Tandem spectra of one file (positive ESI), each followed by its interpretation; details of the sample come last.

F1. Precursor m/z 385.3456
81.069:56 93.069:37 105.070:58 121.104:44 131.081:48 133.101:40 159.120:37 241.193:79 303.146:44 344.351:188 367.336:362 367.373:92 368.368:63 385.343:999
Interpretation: Losses from the precursor: H2O to 367.336. By mass alone: 133.101 C10H13+, 131.081 C5H11N2O2+, 105.070 C8H9+. tR 4.5 min.

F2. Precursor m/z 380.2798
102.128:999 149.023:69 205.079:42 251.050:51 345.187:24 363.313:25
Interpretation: Formula candidates: C22H38NO4+ (score 0.52, explains 56%). The first would be C22H37NO4 as [M+H]+. Assuming C22H38NO4+: fragment formulas: 149.023 C8H5O3+, 102.128 C6H16N+. tR 4.6 min.

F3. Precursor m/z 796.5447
184.073:49[C5H15NO4P+] 546.341:9 613.471:101[C39H66O3P+ (C5H13NO6 lost)] 613.531:6[C37H74O4P+ (C7H5NO5 lost)] 655.494:11 680.427:5 737.471:150[C41H70O9P+ (C3H9N lost)] 738.483:6 762.491:6 778.491:9 778.540:89[C44H77NO8P+ (H2O lost)] 796.544:999[C44H79NO9P+ (precursor)]
Interpretation: Tentative composition C44H79NO9P+. Estimated probability 0.58. tR 4.6 min.

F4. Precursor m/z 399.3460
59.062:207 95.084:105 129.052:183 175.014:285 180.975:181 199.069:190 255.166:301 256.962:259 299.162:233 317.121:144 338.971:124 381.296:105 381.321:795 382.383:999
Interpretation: Tentative composition C24H47O4+. tR 4.6 min.

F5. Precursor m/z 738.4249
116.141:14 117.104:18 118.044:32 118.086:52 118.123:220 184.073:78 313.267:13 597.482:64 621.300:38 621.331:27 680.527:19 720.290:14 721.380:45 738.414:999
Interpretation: By mass alone: 118.123 C6H16NO+, 118.086 C5H12NO2+. tR 4.7 min.

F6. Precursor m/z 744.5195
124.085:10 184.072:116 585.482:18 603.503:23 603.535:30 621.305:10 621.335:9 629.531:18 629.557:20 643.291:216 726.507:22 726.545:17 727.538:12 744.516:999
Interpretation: Losses from the precursor: H2O to 726.507, C2H8NO4P to 603.503. tR 4.7 min.

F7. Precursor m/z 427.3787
55.056:114 59.063:61 83.050:156[C5H7O+] 88.115:75 101.059:280[C5H9O2+] 101.105:34 111.044:481[C6H7O2+] 111.056:175 129.054:527[C6H9O3+] 371.253:197 409.367:999[C26H49O3+ (H2O lost)] 410.333:46 427.379:991[C26H51O4+ (precursor)]
Interpretation: Tentative composition C26H51O4+. Estimated probability 0.59. tR 4.9 min.

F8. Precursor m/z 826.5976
149.023:58[C8H5O3+] 184.072:375[C5H15NO4P+] 391.284:335[C24H39O4+] 419.317:266[C26H43O4+] 436.343:44[C26H46NO4+] 643.494:46 643.526:93[C41H71O5+ (C5H14NO4P lost)] 685.544:41[C43H73O6+ (C3H12NO3P lost)] 767.450:41 767.509:80 768.518:57[C42H75NO9P+ (C4H10 lost)] 808.583:999[C46H83NO8P+ (H2O lost)] 809.503:44 809.532:53
Interpretation: A weak lead: PC 38:4;O, C46H84NO9P, [M+H]+. This scan alone may not settle the call. Estimated probability 0.57. tR 5.0 min.

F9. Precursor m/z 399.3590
59.063:30 95.087:30 133.102:40 147.116:28 173.133:56[C13H17+] 175.020:31 175.150:35 205.205:31 255.202:33 338.972:65 339.305:38[C25H39+ (C3H8O lost)] 354.369:118 381.353:333[C28H45+ (H2O lost)] 399.362:999[C28H47O+ (precursor)]
Interpretation: Composition C28H47O+; not identified further. Class: Steroids and steroid derivatives. This scan alone may not settle the call. Estimated probability 0.94. tR 5.0 min.
Possible structures for C28H46O [M+H]+ (probability): 0.26 Dihydrotachysterol, CC1CCC(O)CC1=CC=C1CCCC2(C)C1CCC2C(C)C=CC(C)C(C)C; 0.08 episterol, C=C(CCC(C)C1CCC2C3=CCC4CC(O)CCC4(C)C3CCC21C)C(C)C; 0.08 Brassicasterol, CC(C)C(C)C=CC(C)C1CCC2C3CC=C4CC(O)CCC4(C)C3CCC12C; 0.04 C=C(C)C(C)CCC(C)C1CCC2C3=C(CCC21C)C1(C)CCC(O)CC1CC3; 0.54 not listed

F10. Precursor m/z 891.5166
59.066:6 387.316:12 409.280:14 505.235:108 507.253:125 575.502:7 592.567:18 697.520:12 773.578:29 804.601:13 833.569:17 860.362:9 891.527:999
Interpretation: Tentative composition C50H77NaO10P+. This scan alone may not settle the call. tR 5.0 min.

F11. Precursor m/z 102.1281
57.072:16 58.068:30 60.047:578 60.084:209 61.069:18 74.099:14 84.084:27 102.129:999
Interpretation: Tentative composition C6H16N+. tR 5.1 min.

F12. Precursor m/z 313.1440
65.040:48 84.084:58 91.056:768 149.023:999[C8H5O3+ (C11H16O lost)] 170.115:27 193.101:29 205.081:97 205.090:49 205.097:50 212.091:20 239.076:22 296.241:36 313.143:392[C19H21O4+ (precursor)]
Interpretation: [M+H]+ of C19H20O4; probably Benzyl butyl phthalate, CCCCOC(=O)c1ccccc1C(=O)OCc1ccccc1 or a near isomer. This scan alone may not settle the call. Estimated probability 0.75. tR 5.1 min.
Possible structures for C19H20O4 [M+H]+ (probability): 0.75 Benzyl butyl phthalate, CCCCOC(=O)c1ccccc1C(=O)OCc1ccccc1; 0.25 not listed

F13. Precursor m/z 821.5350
339.289:999[C21H39O3+] 385.274:653[C25H37O3+] 649.526:24 803.512:53 821.531:967[C46H78O10P+ (precursor)]
Interpretation: Tentative composition C46H78O10P+. tR 5.1 min.

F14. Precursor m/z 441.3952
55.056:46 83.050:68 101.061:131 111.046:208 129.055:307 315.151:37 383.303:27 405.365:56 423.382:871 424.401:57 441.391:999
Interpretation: Formula candidates: C27H53O4+ (score 0.64, explains 38%). The first would be C27H52O4 as [M+H]+. Assuming C27H53O4+: assigned ions: 423.382 C27H51O3+, 129.055 C6H9O3+. tR 5.2 min.

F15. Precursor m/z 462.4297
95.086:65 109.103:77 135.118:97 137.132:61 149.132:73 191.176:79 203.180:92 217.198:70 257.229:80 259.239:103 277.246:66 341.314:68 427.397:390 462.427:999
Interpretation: Tentative composition C30H56NO2+. tR 5.2 min.

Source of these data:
Organism or sample type: Homo sapiens
Strain: HuH-7_Lok
Medium: delipidated serum DMEM
Time: 24 hours
Genotype: empty vector
Method: positive mode QTOF
Material: cells
Dose: 200 uM
Treatment: BSA-oleic acid
Dataset: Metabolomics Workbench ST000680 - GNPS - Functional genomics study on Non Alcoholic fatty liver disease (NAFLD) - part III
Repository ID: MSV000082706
